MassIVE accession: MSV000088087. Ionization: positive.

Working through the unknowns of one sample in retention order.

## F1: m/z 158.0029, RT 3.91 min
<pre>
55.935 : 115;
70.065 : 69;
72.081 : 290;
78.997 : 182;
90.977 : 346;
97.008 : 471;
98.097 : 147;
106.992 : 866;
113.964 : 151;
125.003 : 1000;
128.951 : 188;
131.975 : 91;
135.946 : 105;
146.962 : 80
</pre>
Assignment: Formula: undetermined. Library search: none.

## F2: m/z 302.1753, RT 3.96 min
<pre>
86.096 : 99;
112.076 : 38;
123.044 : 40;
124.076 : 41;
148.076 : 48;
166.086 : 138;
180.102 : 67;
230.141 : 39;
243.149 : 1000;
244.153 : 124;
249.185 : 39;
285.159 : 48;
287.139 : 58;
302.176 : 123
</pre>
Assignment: The ion is C18H24NO3+. A better scan would help confirm this. Some main peaks are unassigned, so the spectrum may be mixed.

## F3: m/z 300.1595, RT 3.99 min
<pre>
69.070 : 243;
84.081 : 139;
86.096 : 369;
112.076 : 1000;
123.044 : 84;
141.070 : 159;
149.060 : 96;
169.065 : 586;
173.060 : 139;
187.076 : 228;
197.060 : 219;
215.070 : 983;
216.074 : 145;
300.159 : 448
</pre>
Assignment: Tentatively O=C(C=CC=CC=Cc1ccc(O)c(O)c1)N1CCCCC1 (C18H21NO3, [M+H]+). Confidence 0.56.
Candidates for C18H21NO3 [M+H]+, with the chance of each: 0.56 O=C(C=CC=CC=Cc1ccc(O)c(O)c1)N1CCCCC1 | 0.44 something else
Annotated peaks: 69.070: C5H9+ | 84.081: C5H10N+ | 86.096: C5H12N+ | 112.076: C6H10NO+ | 123.044: C7H7O2+ | 141.070: C11H9+ | 149.060: C9H9O2+ | 169.065: C12H9O+ | 173.060: C11H9O2+ | 187.076: C12H11O2+ | 197.060: C13H9O2+ | 215.070: C13H11O3+ (C5H11N lost) | 300.159: precursor

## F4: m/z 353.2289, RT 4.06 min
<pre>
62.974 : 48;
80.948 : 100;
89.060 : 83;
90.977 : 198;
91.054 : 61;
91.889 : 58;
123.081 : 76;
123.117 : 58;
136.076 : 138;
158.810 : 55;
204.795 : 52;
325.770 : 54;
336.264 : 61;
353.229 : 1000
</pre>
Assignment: Ion formula probably C18H34NaO5+. A better scan would help confirm this.

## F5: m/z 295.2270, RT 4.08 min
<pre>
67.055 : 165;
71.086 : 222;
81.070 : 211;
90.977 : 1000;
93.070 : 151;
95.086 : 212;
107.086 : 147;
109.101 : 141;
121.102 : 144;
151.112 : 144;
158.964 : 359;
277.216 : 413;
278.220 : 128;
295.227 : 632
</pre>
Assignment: C18H31O3+; most likely C18H30O3 as [M+H]+. No structure assigned. Confidence 0.82.
Annotated peaks: 67.055: C5H7+ | 71.086: C5H11+ | 81.070: C6H9+ | 93.070: C7H9+ | 95.086: C7H11+ | 107.086: C8H11+ | 109.101: C8H13+ | 121.102: C9H13+ | 151.112: C10H15O+ | 277.216: C18H29O2+ (H2O lost) | 295.227: precursor

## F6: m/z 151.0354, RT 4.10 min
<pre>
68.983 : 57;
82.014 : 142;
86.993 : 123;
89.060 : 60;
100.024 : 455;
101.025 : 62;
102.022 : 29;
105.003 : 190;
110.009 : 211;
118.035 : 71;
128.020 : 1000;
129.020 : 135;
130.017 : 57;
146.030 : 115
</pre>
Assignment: Probably not a sample metabolite as such: magnesium adduct ion, MgC5H7N2O2+. Confidence 0.79.

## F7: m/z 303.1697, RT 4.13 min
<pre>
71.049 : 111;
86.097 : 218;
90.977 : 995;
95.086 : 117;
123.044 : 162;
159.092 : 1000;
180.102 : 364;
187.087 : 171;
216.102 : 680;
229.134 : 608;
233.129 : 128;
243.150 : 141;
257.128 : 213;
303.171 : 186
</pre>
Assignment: C17H23N2O3+; most likely C17H22N2O3 as [M+H]+. No structure assigned. A better scan would help confirm this. Confidence 0.76.
Candidates for C17H22N2O3 [M+H]+, with the chance of each: 0.14 CCC1=C(C)C(=O)NC1=Cc1[nH]c(C)c(CCC(=O)O)c1C | 0.03 CCC1=C(C)C(=O)NC1=Cc1[nH]c(C)c(CC(=O)OC)c1C | 0.03 C=CC1=C(C)C(Cc2[nH]cc(CCC(=O)OC)c2C)NC1=O | 0.80 something else
Annotated peaks: 71.049: C4H7O+ | 86.097: C5H12N+ | 95.086: C7H11+ | 123.044: C7H7O2+ | 159.092: C10H11N2+ | 180.102: C10H14NO2+ | 187.087: C11H11N2O+ | 216.102: C13H14NO2+ (C4H9NO lost) | 229.134: C14H17N2O+ (C3H6O2 lost) | 233.129: C13H17N2O2+ (C4H6O lost) | 243.150: C15H19N2O+ (C2H4O2 lost) | 257.128: C15H17N2O2+ (C2H6O lost) | 303.171: precursor

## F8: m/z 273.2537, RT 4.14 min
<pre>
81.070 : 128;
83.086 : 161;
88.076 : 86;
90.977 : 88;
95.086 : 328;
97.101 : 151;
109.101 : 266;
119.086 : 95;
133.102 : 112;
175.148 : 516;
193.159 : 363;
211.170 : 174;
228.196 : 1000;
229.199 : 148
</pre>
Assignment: Neutral losses: C2H7N to 228.196. Fragments with one fitting formula: 109.101 C8H13+, 97.101 C7H13+, 95.086 C7H11+, 88.076 C4H10NO+, 83.086 C6H11+, 81.070 C6H9+. Tentative formulas, best first: C15H33N2O2+ (score 0.18, explains 67%). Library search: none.

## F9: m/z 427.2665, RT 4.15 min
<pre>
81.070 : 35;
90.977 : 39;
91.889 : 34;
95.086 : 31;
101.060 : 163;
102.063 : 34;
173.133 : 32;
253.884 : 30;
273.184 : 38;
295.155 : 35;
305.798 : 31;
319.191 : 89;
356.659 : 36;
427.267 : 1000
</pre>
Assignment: Fragments with one fitting formula: 173.133 C13H17+, 101.060 C5H9O2+, 95.086 C7H11+, 81.070 C6H9+. Formula: undetermined. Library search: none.

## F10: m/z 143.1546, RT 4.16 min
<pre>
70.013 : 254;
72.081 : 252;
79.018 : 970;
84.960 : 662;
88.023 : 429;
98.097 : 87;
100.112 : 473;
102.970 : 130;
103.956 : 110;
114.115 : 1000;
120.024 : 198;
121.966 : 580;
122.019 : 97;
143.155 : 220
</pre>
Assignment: C8H19N2+; most likely C8H18N2 as [M+H]+. No structure assigned. Some main peaks are unassigned, so the spectrum may be mixed.

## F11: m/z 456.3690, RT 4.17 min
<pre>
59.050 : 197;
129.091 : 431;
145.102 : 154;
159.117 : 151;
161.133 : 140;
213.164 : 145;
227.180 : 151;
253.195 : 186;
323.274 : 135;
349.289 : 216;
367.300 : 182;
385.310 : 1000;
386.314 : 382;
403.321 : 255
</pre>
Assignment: Tentatively CC(O)C(O)CCC(C)C1CCC2C3C(O)CC4CC(O)CCC4(C)C3CC(O)C12C or a related isomer (C26H46O5, [M+NH4]+). Confidence 0.52.
Candidates for C26H46O5 [M+NH4]+, with the chance of each: 0.22 CC(O)C(O)CCC(C)C1CCC2C3C(O)CC4CC(O)CCC4(C)C3CC(O)C12C | 0.13 CC(CCC(O)CCO)C1CCC2C3C(O)CC4CC(O)CCC4(C)C3CC(O)C12C | 0.65 something else
Annotated peaks: 59.050: C3H7O+ | 129.091: C7H13O2+ | 145.102: C11H13+ | 159.117: C12H15+ | 161.133: C12H17+ | 213.164: C16H21+ | 227.180: C17H23+ | 323.274: C24H35+ | 367.300: C26H39O+ (H11NO4 lost) | 385.310: C26H41O2+ (H9NO3 lost) | 403.321: C26H43O3+ (2 H2O + NH3 lost)

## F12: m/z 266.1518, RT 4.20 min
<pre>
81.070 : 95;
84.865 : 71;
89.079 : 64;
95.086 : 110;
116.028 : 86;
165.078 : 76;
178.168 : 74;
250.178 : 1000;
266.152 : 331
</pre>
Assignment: Ion formula probably C13H25KNO2+. This ion alone may not settle the call. Some main peaks are unassigned, so the spectrum may be mixed.

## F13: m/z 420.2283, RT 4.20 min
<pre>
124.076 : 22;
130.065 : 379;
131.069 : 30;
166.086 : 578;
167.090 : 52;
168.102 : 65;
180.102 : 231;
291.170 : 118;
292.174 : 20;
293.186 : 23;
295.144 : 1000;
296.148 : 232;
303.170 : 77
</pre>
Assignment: Ion formula probably C25H30N3O3+. Confidence 0.61.
Annotated peaks: 130.065: C9H8N+ | 166.086: C9H12NO2+ | 168.102: C9H14NO2+ | 180.102: C10H14NO2+ | 291.170: C16H23N2O3+ | 295.144: C18H19N2O2+ | 303.170: C17H23N2O3+

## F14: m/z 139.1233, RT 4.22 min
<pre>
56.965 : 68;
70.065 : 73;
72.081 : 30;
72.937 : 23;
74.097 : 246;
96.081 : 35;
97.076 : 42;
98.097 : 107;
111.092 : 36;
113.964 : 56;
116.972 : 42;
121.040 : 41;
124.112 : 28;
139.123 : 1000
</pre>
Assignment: Ion formula probably C8H15N2+. This spectrum alone may not be enough to confirm it. Confidence 0.73.
Annotated peaks: 70.065: C4H8N+ (C4H7N lost) | 72.081: C4H10N+ (C4H5N lost) | 74.097: C4H12N+ (C4H3N lost) | 96.081: C6H10N+ (C2H5N lost) | 97.076: C5H9N2+ (C3H6 lost) | 98.097: C6H12N+ (C2H3N lost) | 111.092: C6H11N2+ (C2H4 lost) | 139.123: precursor

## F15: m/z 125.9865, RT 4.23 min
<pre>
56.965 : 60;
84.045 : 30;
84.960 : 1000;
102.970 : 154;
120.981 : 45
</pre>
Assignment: Probably not a sample metabolite as such: calcium adduct ion, CaC3H4NO2+. Confidence 0.65.
